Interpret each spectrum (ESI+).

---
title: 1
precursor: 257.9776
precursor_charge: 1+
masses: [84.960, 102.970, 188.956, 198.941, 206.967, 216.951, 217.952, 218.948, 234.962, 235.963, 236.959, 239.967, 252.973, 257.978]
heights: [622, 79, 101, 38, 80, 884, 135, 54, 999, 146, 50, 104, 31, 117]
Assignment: Reads as inorganic or metal-containing ion. Retention time: 32 s.

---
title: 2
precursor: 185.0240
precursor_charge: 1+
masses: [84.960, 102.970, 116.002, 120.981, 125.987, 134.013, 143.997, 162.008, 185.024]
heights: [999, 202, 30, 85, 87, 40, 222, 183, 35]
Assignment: Probably not a sample metabolite as such: calcium adduct ion, CaC5H9N2O3+. Retention time: 32 s.

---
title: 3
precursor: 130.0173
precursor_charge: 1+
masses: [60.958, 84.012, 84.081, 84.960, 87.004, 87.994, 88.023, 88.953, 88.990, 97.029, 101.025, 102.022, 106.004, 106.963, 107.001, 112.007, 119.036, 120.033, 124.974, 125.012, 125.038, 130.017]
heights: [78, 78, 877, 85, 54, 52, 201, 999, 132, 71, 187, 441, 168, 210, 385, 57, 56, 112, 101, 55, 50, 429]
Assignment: Mass differences fit CO to 102.022. No confident formula. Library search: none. Retention time: 33 s.

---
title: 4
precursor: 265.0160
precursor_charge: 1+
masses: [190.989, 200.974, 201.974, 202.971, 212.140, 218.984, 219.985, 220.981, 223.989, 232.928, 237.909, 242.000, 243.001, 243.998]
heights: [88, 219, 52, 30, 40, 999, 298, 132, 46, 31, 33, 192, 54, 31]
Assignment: Reads as inorganic or metal-containing ion. Retention time: 34 s.

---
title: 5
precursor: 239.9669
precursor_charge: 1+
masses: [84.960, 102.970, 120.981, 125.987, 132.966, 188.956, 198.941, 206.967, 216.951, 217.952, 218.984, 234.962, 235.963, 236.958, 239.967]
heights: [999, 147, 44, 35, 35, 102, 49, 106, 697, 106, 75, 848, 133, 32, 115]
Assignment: Reads as inorganic or metal-containing ion. Retention time: 34 s.

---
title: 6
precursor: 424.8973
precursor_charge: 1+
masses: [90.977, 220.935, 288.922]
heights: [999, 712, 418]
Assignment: Reads as inorganic or metal-containing ion. A better scan would help confirm this. Retention time: 35 s.

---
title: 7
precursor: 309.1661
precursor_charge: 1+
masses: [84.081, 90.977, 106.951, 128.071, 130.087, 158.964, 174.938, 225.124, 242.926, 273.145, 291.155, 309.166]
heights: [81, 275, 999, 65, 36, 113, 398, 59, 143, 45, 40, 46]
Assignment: Ion formula C12H25N2O7+; adduct and structure open. A better scan would help confirm this. Much of the strong signal is not assigned to this ion. Retention time: 36 s.

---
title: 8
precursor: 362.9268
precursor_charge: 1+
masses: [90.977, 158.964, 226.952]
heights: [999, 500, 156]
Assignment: Probably not a sample metabolite as such: salt cluster ion, C5H5O10Na6+. Retention time: 36 s.

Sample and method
Organism: Rattus norvegicus
Mass spectrometer: Q Exactive
Run details: time: baseline; sex: female
Dataset: Nicotine Feeding Response Metabolomics
Repository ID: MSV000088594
